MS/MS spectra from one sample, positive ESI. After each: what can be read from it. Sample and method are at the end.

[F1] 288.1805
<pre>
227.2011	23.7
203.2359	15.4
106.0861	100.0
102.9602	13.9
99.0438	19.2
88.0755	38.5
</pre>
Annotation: Ion formula C14H26NO5+; adduct and structure open. This scan alone may not settle the call. (p = 0.96) The spectrum may be mixed. Retention 9.0 min. Energy setting: 30.
Peak assignments: 88.0755 C4H10NO+ | 99.0438 C5H7O2+ | 106.0861 C4H12NO2+

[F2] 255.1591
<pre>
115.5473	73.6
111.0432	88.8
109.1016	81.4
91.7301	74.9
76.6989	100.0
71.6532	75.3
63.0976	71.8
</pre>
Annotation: Best ion formula, uncertain: C14H23O4+. This scan alone may not settle the call. Much of the strong signal is not assigned to this ion. The spectrum may be mixed. Retention 9.1 min. Energy setting: 30.

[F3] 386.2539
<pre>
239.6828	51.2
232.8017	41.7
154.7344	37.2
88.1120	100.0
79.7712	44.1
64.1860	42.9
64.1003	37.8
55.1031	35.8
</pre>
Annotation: Ion formula C20H36NO6+; adduct and structure open. This scan alone may not settle the call. Much of the strong signal is not assigned to this ion. The spectrum may be mixed. Retention 9.0 min. Energy setting: 30.

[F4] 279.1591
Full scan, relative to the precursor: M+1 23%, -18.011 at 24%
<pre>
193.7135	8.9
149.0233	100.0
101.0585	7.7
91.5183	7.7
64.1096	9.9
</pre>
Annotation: Ion C16H23O4+, likely [M+H]+ of C16H22O4; structure open. Class: Benzene and substituted derivatives. This scan alone may not settle the call. (p = 0.71). Retention 9.0 min. Energy setting: 30.
Candidates for C16H22O4 [M+H]+, with the chance of each: Dibutyl phthalate, CCCCOC(=O)c1ccccc1C(=O)OCCCC (0.30) | Diisobutyl phthalate, CC(C)COC(=O)c1ccccc1C(=O)OCC(C)C (0.13) | not listed (0.57)
Peak assignments: 149.0233 C8H5O3+

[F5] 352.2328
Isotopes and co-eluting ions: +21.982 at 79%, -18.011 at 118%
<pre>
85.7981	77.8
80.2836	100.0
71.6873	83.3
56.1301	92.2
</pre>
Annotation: Best ion formula, uncertain: C16H34NO7+. This ion alone may not settle the call. Much of the strong signal is not assigned to this ion. Retention 9.0 min. Energy setting: 30.

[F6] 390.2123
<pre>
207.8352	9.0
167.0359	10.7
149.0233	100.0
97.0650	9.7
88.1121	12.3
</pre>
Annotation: Low-mass fragments fit 97.0650 C6H9O+, 88.1121 C5H14N+. The spectrum may be mixed. Retention 9.1 min. Energy setting: 30.

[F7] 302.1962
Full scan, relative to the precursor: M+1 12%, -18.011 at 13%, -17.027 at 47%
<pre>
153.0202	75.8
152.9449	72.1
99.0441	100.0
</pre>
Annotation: Best ion formula, uncertain: C15H28NO5+. Retention 9.0 min. Energy setting: 30.

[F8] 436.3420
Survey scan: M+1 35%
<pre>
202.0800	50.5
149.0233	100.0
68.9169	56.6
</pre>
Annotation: Best ion formula, uncertain: C26H46NO4+. Much of the strong signal is not assigned to this ion. Retention 9.0 min. Energy setting: 30.

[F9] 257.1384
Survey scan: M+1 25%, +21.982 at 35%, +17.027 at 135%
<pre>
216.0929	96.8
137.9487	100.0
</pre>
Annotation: Best ion formula, uncertain: C13H21O5+. This ion alone may not settle the call. Retention 9.1 min. Energy setting: 30.

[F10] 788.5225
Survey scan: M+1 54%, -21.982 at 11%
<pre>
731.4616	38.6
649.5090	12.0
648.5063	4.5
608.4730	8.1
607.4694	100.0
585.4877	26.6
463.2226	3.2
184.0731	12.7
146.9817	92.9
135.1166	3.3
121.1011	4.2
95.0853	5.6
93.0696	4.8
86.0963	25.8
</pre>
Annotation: Best ion formula, uncertain: C43H76NNaO8P+. (p = 0.55). Retention 9.1 min. Energy setting: 30.
Peak assignments: 86.0963 C5H12N+ | 93.0696 C7H9+ | 95.0853 C7H11+ | 121.1011 C9H13+ | 146.9817 C2H5NaO4P+ | 585.4877 C38H65O4+ | 648.5063 C37H72NNaO4P+ | 731.4616 C40H69NaO8P+ loss of C3H7N

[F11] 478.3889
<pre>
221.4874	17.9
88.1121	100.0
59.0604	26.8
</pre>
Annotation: Best ion formula, uncertain: C29H52NO4+. (p = 0.76) The spectrum may be mixed. Retention 9.0 min. Energy setting: 30.
Peak assignments: 88.1121 C5H14N+

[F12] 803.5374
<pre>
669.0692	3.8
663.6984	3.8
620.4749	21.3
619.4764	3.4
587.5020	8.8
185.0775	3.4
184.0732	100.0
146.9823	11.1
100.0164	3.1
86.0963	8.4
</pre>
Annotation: Ion formula C44H78NNaO8P+; adduct and structure open. Class: Glycerophospholipids. The selected precursor is its M+1 isotope peak. (p = 0.95) The spectrum may be mixed. Retention 9.0 min. Energy setting: 30.

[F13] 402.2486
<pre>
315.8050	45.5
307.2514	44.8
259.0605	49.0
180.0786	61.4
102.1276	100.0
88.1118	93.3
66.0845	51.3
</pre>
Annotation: Best ion formula, uncertain: C20H36NO7+. This scan alone may not settle the call. (p = 0.76) The spectrum may be mixed. Retention 9.0 min. Energy setting: 30.
Peak assignments: 88.1118 C5H14N+ | 102.1276 C6H16N+ | 180.0786 C10H12O3+•

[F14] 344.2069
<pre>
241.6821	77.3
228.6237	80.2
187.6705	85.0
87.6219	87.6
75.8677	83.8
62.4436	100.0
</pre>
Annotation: Best ion formula, uncertain: C17H30NO6+. This ion alone may not settle the call. Much of the strong signal is not assigned to this ion. The spectrum may be mixed. Retention 9.0 min. Energy setting: 30.

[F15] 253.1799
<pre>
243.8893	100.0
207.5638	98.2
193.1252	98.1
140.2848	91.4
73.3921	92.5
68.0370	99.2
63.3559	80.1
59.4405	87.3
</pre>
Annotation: Best ion formula, uncertain: C15H25O3+. This scan alone may not settle the call. Much of the strong signal is not assigned to this ion. The spectrum may be mixed. Retention 9.1 min. Energy setting: 30.

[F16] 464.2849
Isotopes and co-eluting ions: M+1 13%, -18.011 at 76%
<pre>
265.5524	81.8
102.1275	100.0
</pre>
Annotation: Best ion formula, uncertain: C22H42NO9+. This ion alone may not settle the call. (p = 0.67). Retention 9.0 min. Energy setting: 30.
Peak assignments: 102.1275 C6H16N+

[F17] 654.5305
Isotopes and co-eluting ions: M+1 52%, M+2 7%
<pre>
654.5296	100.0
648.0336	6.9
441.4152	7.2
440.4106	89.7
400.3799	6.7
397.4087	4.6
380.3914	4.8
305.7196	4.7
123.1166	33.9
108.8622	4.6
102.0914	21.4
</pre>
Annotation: Low-mass fragments fit 123.1166 C9H15+, 102.0914 C5H12NO+. Retention 9.0 min. Energy setting: 30.

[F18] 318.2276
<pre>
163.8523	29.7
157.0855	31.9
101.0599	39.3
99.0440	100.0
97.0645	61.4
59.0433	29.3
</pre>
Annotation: Best ion formula, uncertain: C16H32NO5+. (p = 0.52) The spectrum may be mixed. Retention 9.1 min. Energy setting: 30.
Peak assignments: 97.0645 C6H9O+ | 99.0440 C5H7O2+ | 101.0599 C5H9O2+ | 157.0855 C8H13O3+

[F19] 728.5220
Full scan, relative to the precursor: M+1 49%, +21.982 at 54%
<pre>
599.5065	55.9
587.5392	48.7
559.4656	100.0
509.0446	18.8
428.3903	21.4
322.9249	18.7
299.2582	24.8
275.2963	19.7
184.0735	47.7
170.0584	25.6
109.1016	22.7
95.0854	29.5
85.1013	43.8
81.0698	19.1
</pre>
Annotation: Best ion formula, uncertain: C40H75NO8P+. Retention 9.0 min. Energy setting: 30.

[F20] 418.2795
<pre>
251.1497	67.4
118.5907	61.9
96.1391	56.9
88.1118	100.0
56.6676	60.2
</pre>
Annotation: Best ion formula, uncertain: C21H40NO7+. This scan alone may not settle the call. Much of the strong signal is not assigned to this ion. The spectrum may be mixed. Retention 9.0 min. Energy setting: 30.

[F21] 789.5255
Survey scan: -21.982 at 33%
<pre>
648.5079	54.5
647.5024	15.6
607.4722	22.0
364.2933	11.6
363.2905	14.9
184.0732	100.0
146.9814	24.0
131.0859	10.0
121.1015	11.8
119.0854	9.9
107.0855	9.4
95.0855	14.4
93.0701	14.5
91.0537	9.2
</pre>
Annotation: Ion formula C45H75NO8P+; adduct and structure open. Class: Glycerophospholipids. The selected precursor is its M+1 isotope peak. (p = 0.98). Retention 9.0 min. Energy setting: 30.

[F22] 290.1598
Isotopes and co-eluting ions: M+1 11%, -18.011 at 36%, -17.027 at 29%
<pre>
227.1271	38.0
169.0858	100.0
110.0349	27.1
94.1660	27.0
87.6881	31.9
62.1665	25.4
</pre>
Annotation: Best ion formula, uncertain: C13H24NO6+. (p = 0.50). Retention 9.0 min. Energy setting: 30.
Candidates for C13H23NO6 [M+H]+, with the chance of each: diethyl 2-[(2S)-4-methyl-1-nitropentan-2-yl]propanedioate, CCOC(=O)C(C(=O)OCC)C(CC(C)C)C[N+](=O)[O-] (0.26) | not listed (0.74)
Peak assignments: 169.0858 C9H13O3+ | 227.1271 C12H19O4+ loss of CH5NO2

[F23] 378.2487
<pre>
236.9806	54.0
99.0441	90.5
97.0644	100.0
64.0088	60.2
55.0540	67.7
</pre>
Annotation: Best ion formula, uncertain: C18H36NO7+. (p = 0.64) The spectrum may be mixed. Retention 9.1 min. Energy setting: 30.
Peak assignments: 55.0540 C4H7+ | 97.0644 C6H9O+ | 99.0441 C5H7O2+

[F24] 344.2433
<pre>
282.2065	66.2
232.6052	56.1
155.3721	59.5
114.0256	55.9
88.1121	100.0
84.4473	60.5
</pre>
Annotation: Best ion formula, uncertain: C18H34NO5+. Much of the strong signal is not assigned to this ion. The spectrum may be mixed. Retention 9.0 min. Energy setting: 30.

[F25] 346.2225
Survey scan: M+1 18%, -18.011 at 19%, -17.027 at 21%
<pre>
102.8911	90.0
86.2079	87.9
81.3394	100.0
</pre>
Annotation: Best ion formula, uncertain: C17H32NO6+. This scan alone may not settle the call. Much of the strong signal is not assigned to this ion. Retention 9.1 min. Energy setting: 30.

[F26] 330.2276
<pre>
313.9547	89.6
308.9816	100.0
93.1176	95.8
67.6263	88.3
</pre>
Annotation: Best ion formula, uncertain: C17H32NO5+. This scan alone may not settle the call. Much of the strong signal is not assigned to this ion. The spectrum may be mixed. Retention 9.1 min. Energy setting: 30.

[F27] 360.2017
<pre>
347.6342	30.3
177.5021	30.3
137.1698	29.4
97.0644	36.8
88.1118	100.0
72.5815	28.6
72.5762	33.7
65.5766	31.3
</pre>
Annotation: Best ion formula, uncertain: C17H30NO7+. This ion alone may not settle the call. Much of the strong signal is not assigned to this ion. The spectrum may be mixed. Retention 9.0 min. Energy setting: 30.

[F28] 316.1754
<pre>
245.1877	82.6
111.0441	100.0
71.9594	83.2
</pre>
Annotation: Best ion formula, uncertain: C15H26NO6+. This scan alone may not settle the call. The spectrum may be mixed. Retention 9.1 min. Energy setting: 30.

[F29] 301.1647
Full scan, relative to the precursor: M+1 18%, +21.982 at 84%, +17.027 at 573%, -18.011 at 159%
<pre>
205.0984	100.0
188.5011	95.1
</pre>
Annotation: Best ion formula, uncertain: C15H25O6+. This ion alone may not settle the call. Much of the strong signal is not assigned to this ion. Retention 9.1 min. Energy setting: 30.

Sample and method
Species: Caenorhabditis elegans
MS platform: Thermo Orbitrap ID-X Tribrid
Sample: time: day 1 adult; material: whole worms (day 1 adults); genotype: osm-8(dr170) ptr-23(dr180) double mutant; medium: NGM plates with OP50, 51 mM NaCl; method: positive mode lipidomics, C18; sample source: C.Elegans tissue
Project: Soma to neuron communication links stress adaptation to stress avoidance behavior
